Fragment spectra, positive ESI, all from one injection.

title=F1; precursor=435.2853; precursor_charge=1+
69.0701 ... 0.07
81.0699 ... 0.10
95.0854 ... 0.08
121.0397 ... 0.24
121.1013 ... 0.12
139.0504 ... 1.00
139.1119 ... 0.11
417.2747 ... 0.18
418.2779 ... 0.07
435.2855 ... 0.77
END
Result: Likely formula C24H38N2O5 ([M+H]+, ion C24H39N2O5+). tR 4.4 min.
Fragment ions: 435.2855 precursor; 417.2747 C24H37N2O4+ loss of H2O; 139.1119 C9H15O+; 139.0504 C6H7N2O2+; 121.1013 C9H13+; 121.0397 C6H5N2O+; 95.0854 C7H11+; 81.0699 C6H9+; 69.0701 C5H9+

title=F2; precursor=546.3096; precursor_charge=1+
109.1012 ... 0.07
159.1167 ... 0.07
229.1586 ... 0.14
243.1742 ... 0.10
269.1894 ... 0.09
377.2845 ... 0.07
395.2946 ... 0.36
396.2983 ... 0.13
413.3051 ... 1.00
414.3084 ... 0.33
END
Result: Tentative composition C27H48NO8S+. tR 4.4 min.

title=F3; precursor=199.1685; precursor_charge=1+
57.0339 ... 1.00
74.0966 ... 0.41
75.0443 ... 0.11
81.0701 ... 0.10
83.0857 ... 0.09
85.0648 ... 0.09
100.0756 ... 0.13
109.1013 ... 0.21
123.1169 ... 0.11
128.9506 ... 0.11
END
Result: Likely formula C12H22O2 ([M+H]+, ion C12H23O2+). tR 4.4 min.
Fragment ions: 123.1169 C9H15+ loss of C3H8O2; 109.1013 C8H13+ loss of C4H10O2; 85.0648 C5H9O+; 83.0857 C6H11+; 81.0701 C6H9+; 75.0443 C3H7O2+; 57.0339 C3H5O+

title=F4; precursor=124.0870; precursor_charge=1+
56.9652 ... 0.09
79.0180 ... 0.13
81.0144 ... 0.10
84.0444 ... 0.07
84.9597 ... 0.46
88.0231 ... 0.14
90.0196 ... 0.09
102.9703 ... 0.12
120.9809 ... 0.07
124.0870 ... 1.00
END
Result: Tentative composition C6H10N3+. tR 4.4 min.

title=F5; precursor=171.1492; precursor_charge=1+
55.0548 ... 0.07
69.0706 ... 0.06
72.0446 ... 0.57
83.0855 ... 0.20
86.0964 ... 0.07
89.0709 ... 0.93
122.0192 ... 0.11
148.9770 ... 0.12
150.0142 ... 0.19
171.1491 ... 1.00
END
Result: [M+H]+ of C9H18N2O; best candidate, uncertain: 3-Cyclohexyl-1,1-dimethylurea, CN(C)C(=O)NC1CCCCC1. tR 4.4 min.
Ranked candidates for C9H18N2O [M+H]+: 62% 3-Cyclohexyl-1,1-dimethylurea, CN(C)C(=O)NC1CCCCC1; 38% other
Fragment ions: 171.1491 precursor; 89.0709 C3H9N2O+ loss of C6H10; 86.0964 C5H12N+ loss of C4H7NO; 83.0855 C6H11+ loss of C3H8N2O; 72.0446 C3H6NO+ loss of C6H13N; 69.0706 C5H9+; 55.0548 C4H7+

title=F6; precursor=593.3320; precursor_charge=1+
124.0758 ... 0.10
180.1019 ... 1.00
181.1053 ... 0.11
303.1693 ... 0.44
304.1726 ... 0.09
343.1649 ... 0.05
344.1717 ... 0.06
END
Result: [M+H]+ of C33H44N4O6; best candidate, uncertain: Urobilinogen, CCC1=C(C)C(Cc2[nH]c(Cc3[nH]c(CC4NC(=O)C(C)=C4CC)c(C)c3CCC(=O)O)c(CCC(=O)O)c2C)NC1=O. tR 4.5 min.
Ranked candidates for C33H44N4O6 [M+H]+: 65% Urobilinogen, CCC1=C(C)C(Cc2[nH]c(Cc3[nH]c(CC4NC(=O)C(C)=C4CC)c(C)c3CCC(=O)O)c(CCC(=O)O)c2C)NC1=O; 6% CCC1=C(C)C(Cc2[nH]c(Cc3[nH]c(CC4NC(=O)C(CC)=C4C)c(C)c3CCC(=O)O)c(CCC(=O)O)c2C)NC1=O; 29% other
Fragment ions: 343.1649 C19H23N2O4+; 303.1693 C17H23N2O3+; 180.1019 C10H14NO2+; 124.0758 C7H10NO+

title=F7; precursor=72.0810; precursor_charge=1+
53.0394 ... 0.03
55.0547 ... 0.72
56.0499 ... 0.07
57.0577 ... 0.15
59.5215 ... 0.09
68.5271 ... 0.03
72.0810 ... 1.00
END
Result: Likely formula C4H9N ([M+H]+, ion C4H10N+). tR 4.5 min.
Ranked candidates: 24% Pyrrolidine, C1CCNC1 as [M+H]+; 5% 1-amino-2-methylpropan-2-ol, CC(C)(O)CN as [M+H-H2O]+; 71% other
Fragment ions: 72.0810 precursor; 56.0499 C3H6N+ loss of CH4; 55.0547 C4H7+ loss of NH3

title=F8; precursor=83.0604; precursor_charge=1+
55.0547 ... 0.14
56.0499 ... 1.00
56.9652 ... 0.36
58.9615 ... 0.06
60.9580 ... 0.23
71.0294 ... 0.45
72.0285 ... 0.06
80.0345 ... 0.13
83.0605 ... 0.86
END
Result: The ion is C4H7N2+. This scan alone may not settle the call. tR 4.5 min.

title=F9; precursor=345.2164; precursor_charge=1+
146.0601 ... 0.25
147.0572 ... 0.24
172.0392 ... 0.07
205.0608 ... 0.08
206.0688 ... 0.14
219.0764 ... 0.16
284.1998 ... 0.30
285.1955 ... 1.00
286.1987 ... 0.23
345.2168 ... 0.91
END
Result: Likely formula C20H28N2O3 ([M+H]+, ion C20H29N2O3+). tR 4.5 min.
Fragment ions: 345.2168 precursor; 285.1955 C18H25N2O+ loss of C2H4O2; 284.1998 C19H26NO+ loss of CH3NO2; 219.0764 C11H11N2O3+; 206.0688 C10H10N2O3+•; 205.0608 C10H9N2O3+; 172.0392 C10H6NO2+; 146.0601 C9H8NO+

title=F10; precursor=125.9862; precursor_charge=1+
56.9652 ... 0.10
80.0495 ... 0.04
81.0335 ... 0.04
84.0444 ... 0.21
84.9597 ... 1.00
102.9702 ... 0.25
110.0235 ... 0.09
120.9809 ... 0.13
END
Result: Probably not a sample metabolite as such: calcium adduct ion, CaC3H4NO2+. tR 4.5 min.

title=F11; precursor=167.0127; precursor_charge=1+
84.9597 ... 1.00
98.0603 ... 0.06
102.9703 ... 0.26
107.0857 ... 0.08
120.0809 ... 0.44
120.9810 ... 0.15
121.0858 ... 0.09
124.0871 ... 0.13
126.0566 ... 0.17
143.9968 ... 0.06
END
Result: Probably not a sample metabolite as such: calcium adduct ion, CaC5H7N2O2+. This scan alone may not settle the call. tR 4.5 min.

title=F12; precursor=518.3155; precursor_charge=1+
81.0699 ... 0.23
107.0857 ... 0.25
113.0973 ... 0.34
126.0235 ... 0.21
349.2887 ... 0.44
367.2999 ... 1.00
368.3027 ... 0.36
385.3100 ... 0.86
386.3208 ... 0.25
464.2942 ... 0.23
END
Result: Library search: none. No formula scored well. Low-mass fragments fit 113.0973 C7H13O+, 107.0857 C8H11+, 81.0699 C6H9+. tR 4.5 min.

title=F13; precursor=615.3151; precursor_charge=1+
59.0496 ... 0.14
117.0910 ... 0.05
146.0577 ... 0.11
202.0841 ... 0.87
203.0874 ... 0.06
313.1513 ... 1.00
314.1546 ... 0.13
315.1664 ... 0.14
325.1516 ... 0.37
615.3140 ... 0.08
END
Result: Likely Urobilinogen, CCC1=C(C)C(Cc2[nH]c(Cc3[nH]c(CC4NC(=O)C(C)=C4CC)c(C)c3CCC(=O)O)c(CCC(=O)O)c2C)NC1=O (C33H44N4O6, [M+Na]+). tR 4.5 min.
Ranked candidates for C33H44N4O6 [M+Na]+: 72% Urobilinogen, CCC1=C(C)C(Cc2[nH]c(Cc3[nH]c(CC4NC(=O)C(C)=C4CC)c(C)c3CCC(=O)O)c(CCC(=O)O)c2C)NC1=O; 8% CCC1=C(C)C(Cc2[nH]c(Cc3[nH]c(CC4NC(=O)C(CC)=C4C)c(C)c3CCC(=O)O)c(CCC(=O)O)c2C)NC1=O; 20% other
Fragment ions: 615.3140 precursor; 202.0841 C10H13NNaO2+; 146.0577 C7H9NNaO+; 117.0910 C6H13O2+; 59.0496 C3H7O+

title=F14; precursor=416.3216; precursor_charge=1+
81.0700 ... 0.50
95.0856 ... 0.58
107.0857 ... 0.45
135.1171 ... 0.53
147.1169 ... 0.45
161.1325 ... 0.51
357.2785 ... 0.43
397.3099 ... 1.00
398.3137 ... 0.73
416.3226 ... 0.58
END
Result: Likely formula C27H46O5 ([M+H-2H2O]+, ion C27H43O3+). What was isolated is the M+1 isotope of that ion. tR 4.5 min.

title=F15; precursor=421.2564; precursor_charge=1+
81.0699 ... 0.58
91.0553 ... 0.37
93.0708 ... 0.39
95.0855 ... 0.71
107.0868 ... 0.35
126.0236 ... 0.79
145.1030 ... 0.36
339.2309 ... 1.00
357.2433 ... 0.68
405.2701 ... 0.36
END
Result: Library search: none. No formula scored well. Low-mass fragments fit 107.0868 C8H11+, 95.0855 C7H11+, 93.0708 C7H9+, 91.0553 C7H7+, 81.0699 C6H9+. tR 4.5 min.

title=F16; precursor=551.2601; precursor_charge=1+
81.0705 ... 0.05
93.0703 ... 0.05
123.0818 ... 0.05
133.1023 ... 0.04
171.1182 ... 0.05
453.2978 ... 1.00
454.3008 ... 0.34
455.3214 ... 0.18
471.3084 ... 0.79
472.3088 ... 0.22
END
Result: Likely formula C27H44O8S ([M+Na]+, ion C27H44NaO8S+). tR 4.5 min.
Fragment ions: 471.3084 C27H44NaO5+ loss of SO3; 453.2978 C27H42NaO4+ loss of H2O4S; 171.1182 C13H15+; 133.1023 C10H13+; 123.0818 C8H11O+; 93.0703 C7H9+; 81.0705 C6H9+

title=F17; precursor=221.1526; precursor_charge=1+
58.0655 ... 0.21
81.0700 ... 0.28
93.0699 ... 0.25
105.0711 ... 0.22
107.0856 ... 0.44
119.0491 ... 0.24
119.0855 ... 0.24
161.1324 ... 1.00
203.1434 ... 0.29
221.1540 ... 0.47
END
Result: Likely formula C14H20O2 ([M+H]+, ion C14H21O2+). tR 4.5 min.
Fragment ions: 221.1540 precursor; 203.1434 C14H19O+ loss of H2O; 161.1324 C12H17+ loss of C2H4O2; 119.0855 C9H11+; 119.0491 C8H7O+; 107.0856 C8H11+; 105.0711 C8H9+; 93.0699 C7H9+; 81.0700 C6H9+

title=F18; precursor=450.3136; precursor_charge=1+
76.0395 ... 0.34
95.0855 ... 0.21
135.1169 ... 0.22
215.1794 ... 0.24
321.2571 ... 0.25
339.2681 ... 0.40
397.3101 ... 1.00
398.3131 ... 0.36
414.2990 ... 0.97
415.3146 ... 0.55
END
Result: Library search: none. No formula scored well. Low-mass fragments fit 135.1169 C10H15+, 95.0855 C7H11+, 76.0395 C2H6NO2+. tR 4.5 min.

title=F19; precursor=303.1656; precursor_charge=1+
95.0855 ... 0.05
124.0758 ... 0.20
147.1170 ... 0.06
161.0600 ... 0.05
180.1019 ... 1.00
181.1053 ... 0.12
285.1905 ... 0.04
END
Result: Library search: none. Formula candidates: C12H23N4O5+, score 0.09. Low-mass fragments fit 147.1170 C11H15+. tR 4.6 min.

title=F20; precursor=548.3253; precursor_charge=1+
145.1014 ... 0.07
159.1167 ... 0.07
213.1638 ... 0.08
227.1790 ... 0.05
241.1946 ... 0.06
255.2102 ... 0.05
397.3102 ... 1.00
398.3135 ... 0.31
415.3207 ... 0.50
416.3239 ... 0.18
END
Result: Likely formula C27H46O8S ([M+NH4]+, ion C27H50NO8S+). tR 4.6 min.

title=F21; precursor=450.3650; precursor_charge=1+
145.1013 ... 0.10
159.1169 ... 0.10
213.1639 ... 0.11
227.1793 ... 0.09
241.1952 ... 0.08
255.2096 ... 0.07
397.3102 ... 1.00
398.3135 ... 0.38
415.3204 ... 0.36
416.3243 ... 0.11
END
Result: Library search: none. No formula scored well. Low-mass fragments fit 159.1169 C12H15+, 145.1013 C11H13+. tR 4.6 min.

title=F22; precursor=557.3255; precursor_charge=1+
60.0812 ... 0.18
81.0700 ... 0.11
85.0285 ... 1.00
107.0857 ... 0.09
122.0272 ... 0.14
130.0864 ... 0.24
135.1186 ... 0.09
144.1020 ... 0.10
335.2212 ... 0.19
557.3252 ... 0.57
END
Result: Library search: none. No formula scored well. Low-mass fragments fit 107.0857 C8H11+, 85.0285 C4H5O2+, 81.0700 C6H9+, 60.0812 C3H10N+. tR 4.6 min.

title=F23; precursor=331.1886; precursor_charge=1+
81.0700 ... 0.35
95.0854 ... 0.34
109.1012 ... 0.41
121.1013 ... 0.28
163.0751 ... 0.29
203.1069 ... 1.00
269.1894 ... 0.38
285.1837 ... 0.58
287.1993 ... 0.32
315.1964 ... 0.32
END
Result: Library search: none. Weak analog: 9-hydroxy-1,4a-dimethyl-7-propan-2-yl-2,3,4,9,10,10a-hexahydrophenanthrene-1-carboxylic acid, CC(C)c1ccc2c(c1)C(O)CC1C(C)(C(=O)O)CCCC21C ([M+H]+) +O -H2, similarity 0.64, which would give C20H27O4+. Formula candidates: C20H27O4+, score 0.39. Losses from the precursor: CO2 to 287.1993, CH2O2 to 285.1837. Low-mass fragments fit 121.1013 C9H13+, 109.1012 C8H13+, 95.0854 C7H11+, 81.0700 C6H9+. tR 4.6 min.

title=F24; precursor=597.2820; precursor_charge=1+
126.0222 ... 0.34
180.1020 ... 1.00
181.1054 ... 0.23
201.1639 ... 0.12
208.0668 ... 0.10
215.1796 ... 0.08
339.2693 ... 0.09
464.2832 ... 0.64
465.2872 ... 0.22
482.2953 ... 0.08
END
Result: Likely Taurochenodeoxycholic acid 3-sulfate, CC(CCC(=O)NCCS(=O)(=O)O)C1CCC2C3C(O)CC4CC(OS(=O)(=O)O)CCC4(C)C3CCC12C or a close isomer (C26H45NO9S2, [M+NH4]+). tR 4.6 min.
Ranked candidates for C26H45NO9S2 [M+NH4]+: 44% Taurochenodeoxycholic acid 3-sulfate, CC(CCC(=O)NCCS(=O)(=O)O)C1CCC2C3C(O)CC4CC(OS(=O)(=O)O)CCC4(C)C3CCC12C; 8% Taurochenodeoxycholic acid 7-sulfate, CC(CCC(=O)NCCS(=O)(=O)O)C1CCC2C3C(OS(=O)(=O)O)CC4CC(O)CCC4(C)C3CCC12C; 7% taurodeoxycholic acid 3-sulfate, CC(CCC(=O)NCCS(=O)(=O)O)C1CCC2C3CCC4CC(OS(=O)(=O)O)CCC4(C)C3CC(O)C12C; 41% other
Fragment ions: 482.2953 C23H48NO5S2+; 215.1796 C16H23+; 201.1639 C15H21+; 180.1020 C10H14NO2+; 126.0222 C2H8NO3S+

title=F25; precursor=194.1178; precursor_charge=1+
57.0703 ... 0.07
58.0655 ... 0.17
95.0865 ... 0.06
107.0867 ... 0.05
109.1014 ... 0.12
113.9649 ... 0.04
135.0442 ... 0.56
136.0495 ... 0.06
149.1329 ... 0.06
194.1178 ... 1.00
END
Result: Tentatively (4-carboxyphenyl)methyl-trimethylazanium, C[N+](C)(C)Cc1ccc(C(=O)O)cc1 or a related isomer (C11H16NO2, [M]+). tR 4.7 min.
Ranked candidates for C11H16NO2 [M]+: 27% (4-carboxyphenyl)methyl-trimethylazanium, C[N+](C)(C)Cc1ccc(C(=O)O)cc1; 73% other
Fragment ions: 194.1178 precursor; 135.0442 C8H7O2+ loss of C3H9N; 109.1014 C8H13+ loss of C3H3NO2; 107.0867 C8H11+ loss of C3H5NO2; 95.0865 C7H11+ loss of C4H5NO2; 58.0655 C3H8N+; 57.0703 C4H9+

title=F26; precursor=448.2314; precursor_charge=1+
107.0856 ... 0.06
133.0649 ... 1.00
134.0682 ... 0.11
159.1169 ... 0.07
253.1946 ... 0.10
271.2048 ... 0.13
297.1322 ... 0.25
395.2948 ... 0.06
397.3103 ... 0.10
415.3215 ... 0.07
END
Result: Likely formula C24H30O7 ([M+NH4]+, ion C24H34NO7+). tR 4.7 min.
Fragment ions: 297.1322 C15H21O6+; 271.2048 C19H27O+; 253.1946 C19H25+; 159.1169 C12H15+; 133.0649 C9H9O+; 107.0856 C8H11+

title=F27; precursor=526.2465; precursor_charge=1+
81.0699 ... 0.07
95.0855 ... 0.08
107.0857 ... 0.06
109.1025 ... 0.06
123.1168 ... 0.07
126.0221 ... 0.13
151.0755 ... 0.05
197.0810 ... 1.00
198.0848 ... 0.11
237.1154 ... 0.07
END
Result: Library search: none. No formula scored well. Low-mass fragments fit 123.1168 C9H15+, 109.1025 C8H13+, 107.0857 C8H11+, 95.0855 C7H11+, 81.0699 C6H9+. tR 4.7 min.

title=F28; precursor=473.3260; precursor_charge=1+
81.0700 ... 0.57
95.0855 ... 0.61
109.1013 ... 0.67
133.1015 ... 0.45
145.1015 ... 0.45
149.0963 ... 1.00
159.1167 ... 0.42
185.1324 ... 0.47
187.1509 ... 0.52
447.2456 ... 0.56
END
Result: Likely formula C29H44O5 ([M+H]+, ion C29H45O5+). tR 4.7 min.
Fragment ions: 185.1324 C14H17+; 159.1167 C12H15+; 149.0963 C10H13O+; 145.1015 C11H13+; 133.1015 C10H13+; 109.1013 C8H13+; 95.0855 C7H11+; 81.0700 C6H9+

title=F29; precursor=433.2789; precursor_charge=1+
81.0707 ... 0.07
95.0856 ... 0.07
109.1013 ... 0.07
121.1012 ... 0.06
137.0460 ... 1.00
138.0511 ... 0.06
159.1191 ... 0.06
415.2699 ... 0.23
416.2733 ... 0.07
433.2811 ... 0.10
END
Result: Likely formula C23H36N4O4 ([M+H]+, ion C23H37N4O4+). tR 4.7 min.
Fragment ions: 433.2811 precursor; 415.2699 C23H35N4O3+ loss of H2O; 137.0460 C5H5N4O+; 121.1012 C9H13+; 109.1013 C8H13+; 95.0856 C7H11+; 81.0707 C6H9+

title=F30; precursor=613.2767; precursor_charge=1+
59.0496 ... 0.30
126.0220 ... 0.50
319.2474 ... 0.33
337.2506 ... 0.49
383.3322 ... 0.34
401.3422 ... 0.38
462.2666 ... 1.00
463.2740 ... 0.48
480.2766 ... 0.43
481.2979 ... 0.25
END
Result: Tentatively 3-Sulfocholyltaurine, CC(CCC(=O)NCCS(=O)(=O)O)C1CCC2C3C(O)CC4CC(OS(=O)(=O)O)CCC4(C)C3CC(O)C12C or a related isomer (C26H45NO10S2, [M+NH4]+). tR 4.7 min.
Ranked candidates for C26H45NO10S2 [M+NH4]+: 14% 3-Sulfocholyltaurine, CC(CCC(=O)NCCS(=O)(=O)O)C1CCC2C3C(O)CC4CC(OS(=O)(=O)O)CCC4(C)C3CC(O)C12C; 8% CC(CCC(=O)NCCS(=O)(=O)O)C1CCC2C3C(OS(=O)(=O)O)CC4CC(O)CCC4(C)C3CC(O)C12C; 78% other
Fragment ions: 463.2740 C23H43O7S+; 462.2666 C22H40NO9+; 401.3422 C24H49O2S+; 383.3322 C24H47OS+; 126.0220 C2H8NO3S+; 59.0496 C3H7O+

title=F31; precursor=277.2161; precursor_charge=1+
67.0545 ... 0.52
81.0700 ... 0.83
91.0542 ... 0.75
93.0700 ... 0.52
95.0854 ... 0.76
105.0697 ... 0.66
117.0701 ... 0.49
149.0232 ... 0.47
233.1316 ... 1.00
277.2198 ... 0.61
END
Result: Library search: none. No formula scored well. Low-mass fragments fit 117.0701 C9H9+, 105.0697 C8H9+, 95.0854 C7H11+, 93.0700 C7H9+, 91.0542 C7H7+, 81.0700 C6H9+, 67.0545 C5H7+. tR 4.7 min.

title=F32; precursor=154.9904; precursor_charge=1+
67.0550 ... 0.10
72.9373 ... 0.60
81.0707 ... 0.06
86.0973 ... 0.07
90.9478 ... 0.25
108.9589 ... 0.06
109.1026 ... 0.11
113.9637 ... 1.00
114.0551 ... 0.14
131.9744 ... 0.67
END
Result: Reads as inorganic or metal-containing ion. tR 4.7 min.

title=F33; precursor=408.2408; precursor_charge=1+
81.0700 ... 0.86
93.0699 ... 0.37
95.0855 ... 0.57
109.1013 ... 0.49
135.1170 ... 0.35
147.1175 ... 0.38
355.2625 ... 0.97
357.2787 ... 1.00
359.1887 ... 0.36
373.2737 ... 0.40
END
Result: Likely formula C19H34O6S ([M+NH4]+, ion C19H38NO6S+). This scan alone may not settle the call. tR 4.7 min.
Fragment ions: 359.1887 C18H31O5S+ loss of CH7NO; 147.1175 C11H15+; 135.1170 C10H15+; 109.1013 C8H13+; 95.0855 C7H11+; 93.0699 C7H9+; 81.0700 C6H9+

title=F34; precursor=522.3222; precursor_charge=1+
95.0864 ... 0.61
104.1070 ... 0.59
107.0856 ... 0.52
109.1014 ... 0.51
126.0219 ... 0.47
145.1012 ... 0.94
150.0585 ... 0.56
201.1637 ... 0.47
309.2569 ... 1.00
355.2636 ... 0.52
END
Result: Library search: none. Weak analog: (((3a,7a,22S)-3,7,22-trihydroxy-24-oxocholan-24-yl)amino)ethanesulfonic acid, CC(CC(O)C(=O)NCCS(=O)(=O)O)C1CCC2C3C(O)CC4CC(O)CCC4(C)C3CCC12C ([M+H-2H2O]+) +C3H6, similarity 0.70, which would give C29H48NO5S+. No formula scored well. Low-mass fragments fit 145.1012 C11H13+, 109.1014 C8H13+, 107.0856 C8H11+, 104.1070 C5H14NO+, 95.0864 C7H11+. tR 4.7 min.

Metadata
Organism or sample type: Mus musculus
Mass spectrometer: Q-Exactive
Study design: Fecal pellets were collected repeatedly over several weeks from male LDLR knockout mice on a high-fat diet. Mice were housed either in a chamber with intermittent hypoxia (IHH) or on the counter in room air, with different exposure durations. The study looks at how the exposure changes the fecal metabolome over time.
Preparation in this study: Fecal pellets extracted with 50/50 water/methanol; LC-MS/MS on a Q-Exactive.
Genotype: LDLR knockout
Cage: 3
Dose: 8 weeks
Setting: On counter
Treatment: room air control
Material: feces
Time: collection 14
Extract: 50/50 water/methanol
Latitude and longitude as deposited: 32.84 N, 117.26 W
Medium: high-fat diet
Project: Mouse Fecal Metabolites
